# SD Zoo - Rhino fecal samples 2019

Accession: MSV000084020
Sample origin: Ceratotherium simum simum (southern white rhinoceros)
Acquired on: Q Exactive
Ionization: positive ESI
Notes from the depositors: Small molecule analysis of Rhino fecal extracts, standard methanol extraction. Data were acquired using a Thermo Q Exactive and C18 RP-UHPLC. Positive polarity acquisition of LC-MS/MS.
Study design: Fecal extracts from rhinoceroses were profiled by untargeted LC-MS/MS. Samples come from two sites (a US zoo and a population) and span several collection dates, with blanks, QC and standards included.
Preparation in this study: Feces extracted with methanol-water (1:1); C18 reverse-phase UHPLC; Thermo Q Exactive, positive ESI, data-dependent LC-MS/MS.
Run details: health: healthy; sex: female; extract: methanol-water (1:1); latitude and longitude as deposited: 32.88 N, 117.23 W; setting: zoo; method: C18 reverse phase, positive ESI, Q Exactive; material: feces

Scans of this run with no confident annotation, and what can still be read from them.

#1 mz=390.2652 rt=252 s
390.264 <1.000> = C23H36NO4+ precursor; 272.201 <0.188> = C18H26NO+; 290.212 <0.141> = C18H28NO2+; 101.060 <0.047> = C5H9O2+; 149.023 <0.034> = C8H5O3+; 55.055 <0.034> = C4H7+; 83.049 <0.019> = C5H7O+; 291.216 <0.016>; 273.203 <0.013>; 345.103 <0.012>; 385.088 <0.011>; 157.022 <0.010>
Result: Ion formula C23H36NO4+; adduct and structure open. A better scan would help confirm this.

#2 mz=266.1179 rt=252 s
266.118 <1.000> = C17H16NO2+ precursor; 241.110 <0.082> = C15H15NO2+•; 248.106 <0.079> = C17H14NO+; 123.097 <0.062>; 109.101 <0.056>; 109.065 <0.053> = C7H9O+; 79.055 <0.050> = C6H7+; 148.921 <0.049>; 119.086 <0.049> = C9H11+; 64.014 <0.045>; 73.014 <0.043>
Result: Tentative composition C17H16NO2+. A better scan would help confirm this.

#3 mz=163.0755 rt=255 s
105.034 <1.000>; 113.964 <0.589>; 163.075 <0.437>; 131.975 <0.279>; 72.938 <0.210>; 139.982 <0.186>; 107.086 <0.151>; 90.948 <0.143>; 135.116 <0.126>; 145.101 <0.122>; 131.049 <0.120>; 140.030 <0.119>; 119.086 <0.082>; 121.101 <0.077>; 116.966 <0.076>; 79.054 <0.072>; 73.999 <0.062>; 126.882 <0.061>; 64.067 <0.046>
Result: Ion formula C10H11O2+; adduct and structure open.

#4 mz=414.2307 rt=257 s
342.174 <1.000> = C17H28NO4S+; 132.011 <0.685> = C4H6NO2S+; 133.065 <0.628> = C9H9O+; 321.150 <0.219>; 296.168 <0.167> = C16H26NO2S+; 145.065 <0.158> = C10H9O+; 414.230 <0.154> = C21H36NO5S+ precursor; 228.105 <0.151> = C11H18NO2S+; 324.164 <0.105>; 86.006 <0.099> = C3H4NS+; 343.177 <0.089>; 146.027 <0.081> = C5H8NO2S+; 160.042 <0.081> = C6H10NO2S+; 171.079 <0.068>; 301.138 <0.066>; 105.070 <0.058> = C8H9+; 308.135 <0.057>; 336.723 <0.055>; 57.933 <0.044>
Result: Ion formula C21H36NO5S+; adduct and structure open. A better scan would help confirm this.

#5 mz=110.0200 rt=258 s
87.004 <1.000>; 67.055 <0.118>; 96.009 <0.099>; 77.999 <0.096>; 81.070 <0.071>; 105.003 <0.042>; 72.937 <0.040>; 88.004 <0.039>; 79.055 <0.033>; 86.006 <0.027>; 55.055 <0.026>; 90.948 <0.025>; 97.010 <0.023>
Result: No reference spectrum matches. No formula scored well.

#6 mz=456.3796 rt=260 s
456.380 <1.000> = C25H50N3O4+ precursor; 298.238 <0.953> = C17H32NO3+; 439.349 <0.321>; 142.123 <0.199> = C8H16NO+; 299.242 <0.081>; 100.076 <0.075> = C5H10NO+; 440.354 <0.069>; 438.371 <0.067> = C25H48N3O3+; 280.228 <0.064> = C17H30NO2+; 199.180 <0.045> = C11H23N2O+
Result: Likely formula C25H49N3O4 ([M+H]+, ion C25H50N3O4+).

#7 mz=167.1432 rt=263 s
84.960 <1.000>; 167.143 <0.770> = C11H19O+ precursor; 149.133 <0.576> = C11H17+; 83.086 <0.348> = C6H11+; 69.070 <0.336> = C5H9+; 93.070 <0.308> = C7H9+; 107.086 <0.289> = C8H11+; 95.086 <0.226> = C7H11+; 102.970 <0.219>; 81.070 <0.210> = C6H9+; 55.055 <0.181> = C4H7+; 109.101 <0.163> = C8H13+; 121.101 <0.162> = C9H13+; 111.081 <0.156> = C7H11O+; 123.117 <0.137> = C9H15+; 97.065 <0.128> = C6H9O+; 56.965 <0.126>; 57.034 <0.104> = C3H5O+; 79.054 <0.082> = C6H7+; 120.981 <0.081>; 71.049 <0.078> = C4H7O+; 67.055 <0.078> = C5H7+; 97.101 <0.074> = C7H13+; 143.997 <0.058>; 150.136 <0.051>; 85.065 <0.047> = C5H9O+; 57.070 <0.046> = C4H9+; 83.049 <0.044> = C5H7O+; 149.024 <0.043>; 125.096 <0.040>; 125.986 <0.037>; 121.065 <0.025>; 91.054 <0.025>
Result: Ion formula C11H19O+; adduct and structure open.

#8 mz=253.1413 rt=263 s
107.049 <1.000> = C7H7O+; 253.143 <0.751> = C12H22NaO4+ precursor; 212.083 <0.502>; 159.080 <0.130>; 133.065 <0.122> = C9H9O+; 121.065 <0.112> = C8H9O+; 194.072 <0.099>; 195.080 <0.084>; 211.075 <0.072>; 119.049 <0.065> = C8H7O+; 241.110 <0.061>; 131.086 <0.054> = C10H11+; 79.055 <0.053> = C6H7+; 199.077 <0.052>; 67.954 <0.039>; 91.054 <0.039>
Result: [M+Na]+ of C12H22O4; probably Dodecanedioic acid, O=C(O)CCCCCCCCCCC(=O)O or a near isomer. Likely class: Fatty Acyls. Another ion of the same compound would help confirm this.

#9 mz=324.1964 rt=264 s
324.196 <1.000> = C21H26NO2+ precursor; 176.143 <0.262> = C12H18N+; 95.086 <0.101> = C7H11+; 131.050 <0.095> = C9H7O+; 109.101 <0.088> = C8H13+; 150.091 <0.088> = C9H12NO+; 133.101 <0.083> = C10H13+; 107.049 <0.083> = C7H7O+; 97.065 <0.080> = C6H9O+; 103.054 <0.079> = C8H7+; 213.829 <0.071>; 117.134 <0.070>; 210.851 <0.067>; 81.991 <0.063>; 306.256 <0.061>; 141.120 <0.058>
Result: Ion formula C21H26NO2+; adduct and structure open. A better scan would help confirm this.

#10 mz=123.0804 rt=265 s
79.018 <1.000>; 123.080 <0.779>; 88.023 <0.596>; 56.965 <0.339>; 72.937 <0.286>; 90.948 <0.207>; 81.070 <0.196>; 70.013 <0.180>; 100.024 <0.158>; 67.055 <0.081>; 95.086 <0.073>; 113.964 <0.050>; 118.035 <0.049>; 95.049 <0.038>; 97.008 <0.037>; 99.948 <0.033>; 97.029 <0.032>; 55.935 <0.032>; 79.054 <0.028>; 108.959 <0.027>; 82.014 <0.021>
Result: Likely formula C8H10O ([M+H]+, ion C8H11O+).

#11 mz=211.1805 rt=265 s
86.097 <1.000> = C5H12N+ (*N1CCCCC1); 211.181 <0.867> = C12H23N2O+ precursor; 112.076 <0.496> = C6H10NO+ (*C(=O)N1CCCCC1); 129.102 <0.080> = C6H13N2O+ (*NC(=O)N1CCCCC1); 69.070 <0.057> = C5H9+; 83.086 <0.038>; 87.100 <0.027>
Result: [M+H]+ of C12H22N2O, probably N-cyclohexylpiperidine-1-carboxamide, O=C(NC1CCCCC1)N1CCCCC1.
Structure candidates for C12H22N2O [M+H]+, most likely first: 0.72 N-cyclohexylpiperidine-1-carboxamide, O=C(NC1CCCCC1)N1CCCCC1; 0.28 other

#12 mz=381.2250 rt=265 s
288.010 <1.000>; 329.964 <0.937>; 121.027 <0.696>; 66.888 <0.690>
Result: Tentative composition C19H34NaO6+. A better scan would help confirm this.

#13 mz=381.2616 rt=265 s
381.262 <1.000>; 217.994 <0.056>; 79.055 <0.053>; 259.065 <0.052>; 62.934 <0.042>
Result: Tentative composition C20H38NaO5+. A better scan would help confirm this.

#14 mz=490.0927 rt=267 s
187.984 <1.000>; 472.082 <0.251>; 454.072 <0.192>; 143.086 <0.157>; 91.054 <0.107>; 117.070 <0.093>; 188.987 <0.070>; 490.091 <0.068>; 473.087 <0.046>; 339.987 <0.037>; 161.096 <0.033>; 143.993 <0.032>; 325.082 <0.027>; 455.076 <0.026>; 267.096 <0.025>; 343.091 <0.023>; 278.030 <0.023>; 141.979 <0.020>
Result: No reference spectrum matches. No formula scored well. Losses from the precursor: H2O to 472.082, 2 H2O to 454.072. By mass alone: 143.086 C11H11+, 117.070 C9H9+, 91.054 C7H7+.

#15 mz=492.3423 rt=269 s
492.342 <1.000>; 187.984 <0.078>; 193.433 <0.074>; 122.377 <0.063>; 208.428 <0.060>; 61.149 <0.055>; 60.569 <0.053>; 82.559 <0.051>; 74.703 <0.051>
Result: Tentative composition C25H47N3NaO5+. Another ion of the same compound would help confirm this.

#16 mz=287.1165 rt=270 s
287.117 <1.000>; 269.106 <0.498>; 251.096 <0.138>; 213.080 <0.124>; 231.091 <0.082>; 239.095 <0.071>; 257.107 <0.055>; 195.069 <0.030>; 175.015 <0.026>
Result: Reads as metal adduct ion.
